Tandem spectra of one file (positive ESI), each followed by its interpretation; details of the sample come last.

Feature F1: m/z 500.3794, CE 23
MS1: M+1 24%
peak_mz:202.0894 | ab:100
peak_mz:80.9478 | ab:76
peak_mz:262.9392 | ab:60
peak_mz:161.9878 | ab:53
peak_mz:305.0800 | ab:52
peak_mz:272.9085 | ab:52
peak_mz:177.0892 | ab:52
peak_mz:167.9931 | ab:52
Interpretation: Best ion formula, uncertain: C24H54NO9+. A better scan would help confirm this. Much of the strong signal is not assigned to this ion. Eluted at 151 s.

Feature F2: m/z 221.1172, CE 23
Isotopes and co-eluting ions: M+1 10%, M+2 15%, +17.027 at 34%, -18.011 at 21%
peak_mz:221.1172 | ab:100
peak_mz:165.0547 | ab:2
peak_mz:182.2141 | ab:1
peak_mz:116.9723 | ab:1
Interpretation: Best ion formula, uncertain: C13H17O3+. Eluted at 162 s.

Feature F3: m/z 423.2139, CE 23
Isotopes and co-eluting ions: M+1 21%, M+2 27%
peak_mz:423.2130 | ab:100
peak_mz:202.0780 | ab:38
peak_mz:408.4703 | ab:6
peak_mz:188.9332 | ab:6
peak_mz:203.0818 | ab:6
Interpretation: Best ion formula, uncertain: C24H32NaO5+. Another ion of the same compound would help confirm this. (p = 0.68). Eluted at 157 s.
Peak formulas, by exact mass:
m/z 423.2130 C24H32NaO5+ (precursor)
m/z 202.0780 C16H10+•

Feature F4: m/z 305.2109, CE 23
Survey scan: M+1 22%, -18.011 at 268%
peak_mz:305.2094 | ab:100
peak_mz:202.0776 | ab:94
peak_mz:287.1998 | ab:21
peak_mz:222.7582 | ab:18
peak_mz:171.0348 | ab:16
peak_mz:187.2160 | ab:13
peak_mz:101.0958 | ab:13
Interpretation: Best ion formula, uncertain: C19H29O3+. Eluted at 155 s.

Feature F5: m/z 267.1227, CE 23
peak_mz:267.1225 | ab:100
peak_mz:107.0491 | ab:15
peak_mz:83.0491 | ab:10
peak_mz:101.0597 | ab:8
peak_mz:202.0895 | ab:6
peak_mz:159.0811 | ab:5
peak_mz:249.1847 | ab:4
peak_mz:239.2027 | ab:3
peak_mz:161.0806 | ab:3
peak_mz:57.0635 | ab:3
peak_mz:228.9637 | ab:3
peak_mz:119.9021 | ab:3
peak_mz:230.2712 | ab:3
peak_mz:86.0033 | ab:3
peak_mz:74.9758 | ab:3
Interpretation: Best ion formula, uncertain: C14H19O5+. (p = 0.64) The spectrum may be mixed. Eluted at 152 s.
Peak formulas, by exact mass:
m/z 267.1225 C14H19O5+ (precursor)
m/z 161.0806 C7H13O4+
m/z 159.0811 C11H11O+
m/z 107.0491 C7H7O+
m/z 101.0597 C5H9O2+
m/z 83.0491 C5H7O+
Chance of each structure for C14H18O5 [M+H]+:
COC1CC(O)C2OC(c3ccccc3)OCC2O1 0.36
Methyl 4,6-O-benzylidene-3-deoxy-a-glucopyranoside, COC1OC2COC(c3ccccc3)OC2CC1O 0.15
none of these 0.49

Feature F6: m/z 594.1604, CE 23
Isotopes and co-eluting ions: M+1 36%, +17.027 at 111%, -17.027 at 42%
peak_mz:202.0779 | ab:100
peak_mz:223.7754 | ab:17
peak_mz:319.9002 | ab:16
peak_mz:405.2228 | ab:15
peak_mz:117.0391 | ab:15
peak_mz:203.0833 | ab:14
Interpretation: Best ion formula, uncertain: C30H28NO12+. A better scan would help confirm this. (p = 0.70). Eluted at 157 s.
Peak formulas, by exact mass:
m/z 202.0779 C16H10+•

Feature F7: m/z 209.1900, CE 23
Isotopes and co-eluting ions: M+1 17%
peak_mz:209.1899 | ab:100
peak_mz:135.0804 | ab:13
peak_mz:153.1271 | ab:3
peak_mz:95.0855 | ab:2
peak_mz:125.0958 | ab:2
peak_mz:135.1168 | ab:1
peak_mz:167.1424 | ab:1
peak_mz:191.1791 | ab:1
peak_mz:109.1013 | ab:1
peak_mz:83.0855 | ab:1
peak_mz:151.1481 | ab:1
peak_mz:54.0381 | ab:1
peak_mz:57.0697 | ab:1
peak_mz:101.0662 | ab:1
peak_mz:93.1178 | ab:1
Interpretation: The ion is C14H25O+. Eluted at 151 s.

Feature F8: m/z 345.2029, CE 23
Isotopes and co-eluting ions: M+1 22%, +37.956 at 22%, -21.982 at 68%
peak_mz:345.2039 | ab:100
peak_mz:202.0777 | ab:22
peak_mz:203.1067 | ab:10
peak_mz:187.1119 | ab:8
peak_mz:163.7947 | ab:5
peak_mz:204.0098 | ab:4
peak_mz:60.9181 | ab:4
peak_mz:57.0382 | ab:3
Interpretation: No formula scored well. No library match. Eluted at 157 s.

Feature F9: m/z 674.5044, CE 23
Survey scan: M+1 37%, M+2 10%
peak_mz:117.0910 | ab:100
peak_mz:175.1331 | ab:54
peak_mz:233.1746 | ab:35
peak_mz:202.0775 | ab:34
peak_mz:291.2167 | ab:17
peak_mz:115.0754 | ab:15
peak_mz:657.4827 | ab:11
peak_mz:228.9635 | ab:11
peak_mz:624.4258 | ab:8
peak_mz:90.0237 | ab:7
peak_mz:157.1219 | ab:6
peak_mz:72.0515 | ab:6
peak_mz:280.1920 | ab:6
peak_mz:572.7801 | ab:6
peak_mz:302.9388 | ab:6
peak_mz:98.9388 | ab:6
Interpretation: [M+NH4]+ of C33H68O12; best candidate, uncertain: PPG (11), CC(O)COC(C)COC(C)COC(C)COC(C)COC(C)COC(C)COC(C)COC(C)COC(C)COC(C)CO. Likely class: Organooxygen compounds. (p = 0.67). Eluted at 156 s.
Peak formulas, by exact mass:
m/z 291.2167 C15H31O5+
m/z 233.1746 C12H25O4+
m/z 202.0775 C16H10+•
m/z 175.1331 C9H19O3+
m/z 157.1219 C9H17O2+
m/z 117.0910 C6H13O2+
m/z 115.0754 C6H11O2+
Chance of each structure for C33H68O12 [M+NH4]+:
PPG (11), CC(O)COC(C)COC(C)COC(C)COC(C)COC(C)COC(C)COC(C)COC(C)COC(C)COC(C)CO 0.67
none of these 0.33

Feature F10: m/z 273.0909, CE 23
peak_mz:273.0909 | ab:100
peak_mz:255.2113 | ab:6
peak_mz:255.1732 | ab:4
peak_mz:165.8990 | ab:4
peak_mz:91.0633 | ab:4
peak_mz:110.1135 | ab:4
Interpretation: Best ion formula, uncertain: C19H13O2+. A better scan would help confirm this. The spectrum may be mixed. Eluted at 159 s.

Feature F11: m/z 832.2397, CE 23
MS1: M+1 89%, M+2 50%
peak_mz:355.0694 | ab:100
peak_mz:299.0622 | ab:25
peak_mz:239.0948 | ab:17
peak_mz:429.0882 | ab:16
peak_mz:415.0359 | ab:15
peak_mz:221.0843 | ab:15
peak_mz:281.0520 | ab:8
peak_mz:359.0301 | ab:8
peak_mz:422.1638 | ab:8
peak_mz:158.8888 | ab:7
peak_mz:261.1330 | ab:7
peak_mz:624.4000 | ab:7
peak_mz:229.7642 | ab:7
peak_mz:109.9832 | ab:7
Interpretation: Likely siloxane background ion. (p = 0.95). Eluted at 161 s.

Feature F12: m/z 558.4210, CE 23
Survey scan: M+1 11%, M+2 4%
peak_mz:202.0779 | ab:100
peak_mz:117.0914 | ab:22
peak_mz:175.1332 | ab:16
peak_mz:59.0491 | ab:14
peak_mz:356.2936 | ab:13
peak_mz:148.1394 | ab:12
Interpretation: Best ion formula, uncertain: C27H60NO10+. Eluted at 156 s.

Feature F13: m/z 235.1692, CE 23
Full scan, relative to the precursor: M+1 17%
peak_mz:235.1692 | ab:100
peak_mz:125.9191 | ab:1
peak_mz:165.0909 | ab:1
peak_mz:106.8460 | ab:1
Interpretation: Best ion formula, uncertain: C15H23O2+. Eluted at 159 s.

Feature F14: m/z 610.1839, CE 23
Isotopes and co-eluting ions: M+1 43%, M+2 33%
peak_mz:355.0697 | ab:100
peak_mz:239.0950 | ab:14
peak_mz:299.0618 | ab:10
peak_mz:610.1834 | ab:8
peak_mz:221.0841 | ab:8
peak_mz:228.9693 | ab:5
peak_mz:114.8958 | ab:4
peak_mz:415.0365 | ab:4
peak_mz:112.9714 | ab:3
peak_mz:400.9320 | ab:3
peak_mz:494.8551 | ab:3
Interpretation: Likely siloxane background ion. (p = 0.95). Eluted at 161 s.

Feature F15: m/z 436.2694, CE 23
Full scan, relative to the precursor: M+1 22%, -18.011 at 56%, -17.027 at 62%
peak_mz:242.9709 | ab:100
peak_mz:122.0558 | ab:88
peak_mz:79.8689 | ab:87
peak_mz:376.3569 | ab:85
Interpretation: Best ion formula, uncertain: C24H38NO6+. Another ion of the same compound would help confirm this. Much of the strong signal is not assigned to this ion. Eluted at 160 s.

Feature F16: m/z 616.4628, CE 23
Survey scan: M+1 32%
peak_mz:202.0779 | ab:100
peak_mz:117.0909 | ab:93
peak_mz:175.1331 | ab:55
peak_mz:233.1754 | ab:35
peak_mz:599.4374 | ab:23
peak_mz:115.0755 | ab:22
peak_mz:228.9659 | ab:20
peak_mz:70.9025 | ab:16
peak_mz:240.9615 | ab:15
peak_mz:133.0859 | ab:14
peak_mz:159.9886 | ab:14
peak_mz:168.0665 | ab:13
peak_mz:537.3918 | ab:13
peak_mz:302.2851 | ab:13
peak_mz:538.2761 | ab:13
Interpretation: The ion is C30H66NO11+. (p = 0.97). Eluted at 156 s.
Peak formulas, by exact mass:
m/z 599.4374 C30H63O11+ (loss of NH3)
m/z 302.2851 C21H36N+
m/z 233.1754 C12H25O4+
m/z 175.1331 C9H19O3+
m/z 159.9886 C4H2NO6+
m/z 133.0859 C6H13O3+
m/z 117.0909 C6H13O2+
m/z 115.0755 C6H11O2+

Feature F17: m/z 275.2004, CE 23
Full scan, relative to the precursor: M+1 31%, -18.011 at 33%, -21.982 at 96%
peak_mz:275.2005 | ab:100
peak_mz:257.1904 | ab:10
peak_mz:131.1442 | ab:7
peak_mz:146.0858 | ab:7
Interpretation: The ion is C18H27O2+. Eluted at 160 s.

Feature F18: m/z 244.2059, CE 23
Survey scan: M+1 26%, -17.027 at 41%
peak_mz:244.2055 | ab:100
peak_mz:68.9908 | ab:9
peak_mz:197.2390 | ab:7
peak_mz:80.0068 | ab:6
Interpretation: Best ion formula, uncertain: C17H26N+. Eluted at 161 s.

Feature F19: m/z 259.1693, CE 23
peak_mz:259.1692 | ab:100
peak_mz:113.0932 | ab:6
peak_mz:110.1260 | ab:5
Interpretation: Best ion formula, uncertain: C17H23O2+. A better scan would help confirm this. The spectrum may be mixed. Eluted at 154 s.

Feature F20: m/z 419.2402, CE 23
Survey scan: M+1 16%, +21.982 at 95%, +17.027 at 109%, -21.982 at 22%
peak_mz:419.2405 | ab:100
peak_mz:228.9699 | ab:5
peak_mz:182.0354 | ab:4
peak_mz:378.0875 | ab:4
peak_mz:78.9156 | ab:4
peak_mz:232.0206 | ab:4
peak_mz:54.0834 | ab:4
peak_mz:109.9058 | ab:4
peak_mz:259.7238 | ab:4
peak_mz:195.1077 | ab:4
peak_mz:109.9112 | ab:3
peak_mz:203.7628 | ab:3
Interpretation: Best ion formula, uncertain: C22H36NaO6+. Another ion of the same compound would help confirm this. Eluted at 153 s.

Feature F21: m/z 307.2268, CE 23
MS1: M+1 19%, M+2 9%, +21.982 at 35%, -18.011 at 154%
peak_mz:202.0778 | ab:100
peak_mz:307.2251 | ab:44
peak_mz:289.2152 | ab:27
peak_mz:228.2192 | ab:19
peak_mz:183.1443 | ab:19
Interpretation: Best ion formula, uncertain: C19H31O3+. Eluted at 156 s.

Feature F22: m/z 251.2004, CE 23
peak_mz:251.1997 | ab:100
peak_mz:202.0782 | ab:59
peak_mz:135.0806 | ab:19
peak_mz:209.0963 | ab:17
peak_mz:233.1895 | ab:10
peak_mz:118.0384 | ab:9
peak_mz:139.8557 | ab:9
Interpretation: Best ion formula, uncertain: C16H27O2+. A better scan would help confirm this. The spectrum may be mixed. Eluted at 157 s.

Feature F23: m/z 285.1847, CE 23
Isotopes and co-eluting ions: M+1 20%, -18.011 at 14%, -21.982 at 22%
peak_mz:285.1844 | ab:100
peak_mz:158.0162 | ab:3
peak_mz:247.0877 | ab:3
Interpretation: Best ion formula, uncertain: C19H25O2+. A better scan would help confirm this. Eluted at 159 s.

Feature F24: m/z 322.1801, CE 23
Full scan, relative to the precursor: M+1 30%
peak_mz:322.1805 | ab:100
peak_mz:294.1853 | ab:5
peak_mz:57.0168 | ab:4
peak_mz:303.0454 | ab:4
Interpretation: Best ion formula, uncertain: C21H24NO2+. Eluted at 160 s.

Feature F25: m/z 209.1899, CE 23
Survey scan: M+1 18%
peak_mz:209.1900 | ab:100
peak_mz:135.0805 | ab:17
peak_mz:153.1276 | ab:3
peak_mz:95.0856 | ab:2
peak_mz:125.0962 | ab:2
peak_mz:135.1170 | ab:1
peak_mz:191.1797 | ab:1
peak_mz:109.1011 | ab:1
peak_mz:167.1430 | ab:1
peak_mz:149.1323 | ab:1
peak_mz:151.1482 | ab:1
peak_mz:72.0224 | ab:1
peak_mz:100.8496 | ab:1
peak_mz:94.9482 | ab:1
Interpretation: The ion is C14H25O+. Eluted at 162 s.

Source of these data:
Organism or sample type: Homo sapiens
Mass spectrometer: Thermo Orbitrap Exploris 240
Run details: strain: HFF-hTERT fibroblasts; treatment: HCMV infection (TB40/E-GFP); time: 48 hours post infection; material: cultured fibroblast cells; chromatography: Reversed phase; Phenomenex Kinetex C18 (100 x 2.1mm,2.6um)
Dataset: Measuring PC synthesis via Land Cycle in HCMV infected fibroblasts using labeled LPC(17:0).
